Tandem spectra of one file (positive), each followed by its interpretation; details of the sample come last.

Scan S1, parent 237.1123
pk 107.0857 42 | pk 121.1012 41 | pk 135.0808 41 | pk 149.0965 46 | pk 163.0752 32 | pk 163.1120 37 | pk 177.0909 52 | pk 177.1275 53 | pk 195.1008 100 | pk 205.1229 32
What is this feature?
Ion formula C13H17O4+; adduct and structure open. Confidence 0.99. RT 8.6 min.
Assigned peaks: 177.0909 C11H13O2+ loss of C2H4O2 | 163.1120 C11H15O+ loss of C2H2O3 | 163.0752 C10H11O2+ loss of C3H6O2 | 149.0965 C10H13O+ loss of C3H4O3 | 135.0808 C9H11O+ loss of C4H6O3 | 121.1012 C9H13+ loss of C4H4O4 | 107.0857 C8H11+ loss of C5H6O4

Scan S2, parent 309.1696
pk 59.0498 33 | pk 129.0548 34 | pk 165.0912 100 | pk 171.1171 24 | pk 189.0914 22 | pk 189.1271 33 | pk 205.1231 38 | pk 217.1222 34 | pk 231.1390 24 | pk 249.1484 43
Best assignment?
C17H25O5+; most likely C17H24O5 as [M+H]+. No structure assigned. Confidence 0.85. RT 9.0 min.
Assigned peaks: 249.1484 C15H21O3+ loss of C2H4O2 | 231.1390 C15H19O2+ loss of C2H6O3 | 217.1222 C14H17O2+ loss of C3H8O3 | 205.1231 C13H17O2+ loss of C4H8O3 | 189.1271 C13H17O+ loss of C4H8O4 | 189.0914 C12H13O2+ loss of C5H12O3 | 171.1171 C13H15+ loss of C4H10O5 | 165.0912 C10H13O2+ loss of C7H12O3 | 129.0548 C6H9O3+ loss of C11H16O2 | 59.0498 C3H7O+

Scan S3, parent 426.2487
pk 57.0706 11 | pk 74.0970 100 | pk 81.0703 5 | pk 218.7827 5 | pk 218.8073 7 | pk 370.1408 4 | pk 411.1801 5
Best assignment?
By mass alone: 81.0703 C6H9+, 74.0970 C4H12N+. Tentative formulas, best first: C22H36NO7+ (score 0.34, explains 41%). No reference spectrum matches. RT 8.6 min.

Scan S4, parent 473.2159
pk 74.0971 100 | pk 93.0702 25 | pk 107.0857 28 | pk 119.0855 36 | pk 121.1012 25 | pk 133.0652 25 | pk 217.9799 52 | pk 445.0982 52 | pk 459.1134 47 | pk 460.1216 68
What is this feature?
By mass alone: 121.1012 C9H13+, 119.0855 C9H11+, 107.0857 C8H11+, 93.0702 C7H9+. No formula scored well. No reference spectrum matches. RT 9.4 min.

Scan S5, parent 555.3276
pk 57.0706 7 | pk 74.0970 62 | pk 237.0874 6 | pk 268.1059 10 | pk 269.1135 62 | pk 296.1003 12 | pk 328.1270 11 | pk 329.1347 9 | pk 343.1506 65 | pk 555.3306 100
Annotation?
Tentative formulas, best first: C28H47N2O9+ (score 0.57, explains 83%). If C28H47N2O9+: fragments: 343.1506 C15H23N2O7+, 329.1347 C14H21N2O7+, 269.1135 C12H17N2O5+, 237.0874 C11H13N2O4+, 74.0970 C4H12N+, 57.0706 C4H9+. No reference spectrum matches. RT 8.2 min.

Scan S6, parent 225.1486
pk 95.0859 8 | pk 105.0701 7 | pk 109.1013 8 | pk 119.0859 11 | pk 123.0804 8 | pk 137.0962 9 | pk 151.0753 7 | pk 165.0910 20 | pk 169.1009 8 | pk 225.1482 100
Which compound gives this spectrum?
C13H21O3+; most likely C13H20O3 as [M+H]+. No structure assigned. Confidence 0.84. RT 7.8 min.
Structure candidates for C13H20O3 [M+H]+, most likely first: Methyl jasmonate, CCC=CCC1C(=O)CCC1CC(=O)OC: 0.16 | none of these: 0.84
Assigned peaks: 225.1482 C13H21O3+ (precursor) | 165.0910 C10H13O2+ loss of C3H8O | 151.0753 C9H11O2+ loss of C4H10O | 137.0962 C9H13O+ loss of C4H8O2 | 123.0804 C8H11O+ loss of C5H10O2 | 119.0859 C9H11+ loss of C4H10O3 | 109.1013 C8H13+ loss of C5H8O3 | 105.0701 C8H9+ loss of C5H12O3 | 95.0859 C7H11+ loss of C6H10O3

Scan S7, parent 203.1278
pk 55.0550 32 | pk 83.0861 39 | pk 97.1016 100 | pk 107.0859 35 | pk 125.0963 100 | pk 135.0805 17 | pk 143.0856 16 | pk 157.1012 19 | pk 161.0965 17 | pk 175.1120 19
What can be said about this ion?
[M+H]+ of C10H18O4; best candidate, uncertain: COC(=O)CCCCCCCC(=O)O. Confidence 0.63. RT 8.6 min.
Structure candidates for C10H18O4 [M+H]+, most likely first: COC(=O)CCCCCCCC(=O)O: 0.63 | Sebacic acid, O=C(O)CCCCCCCCC(=O)O: 0.09 | none of these: 0.28
Assigned peaks: 135.0805 C9H11O+ loss of CH8O3 | 125.0963 C8H13O+ loss of C2H6O3 | 107.0859 C8H11+ loss of C2H8O4 | 97.1016 C7H13+ loss of C3H6O4 | 83.0861 C6H11+ loss of C4H8O4 | 55.0550 C4H7+ loss of C6H12O4

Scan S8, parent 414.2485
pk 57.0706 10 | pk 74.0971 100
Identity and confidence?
Tentative composition C21H36NO7+. This ion alone may not settle the call. Confidence 0.50. RT 8.2 min.
Assigned peaks: 74.0971 C4H12N+ | 57.0706 C4H9+

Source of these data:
Source given for the study: environmental samples
MS platform: Q Exactive HF
Preparation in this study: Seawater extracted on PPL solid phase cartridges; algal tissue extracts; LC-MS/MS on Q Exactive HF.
Water position: Mid_water
Extract: PPL solid phase extraction
Setting: kelp forest site 1
Material: seawater dissolved organic matter
Data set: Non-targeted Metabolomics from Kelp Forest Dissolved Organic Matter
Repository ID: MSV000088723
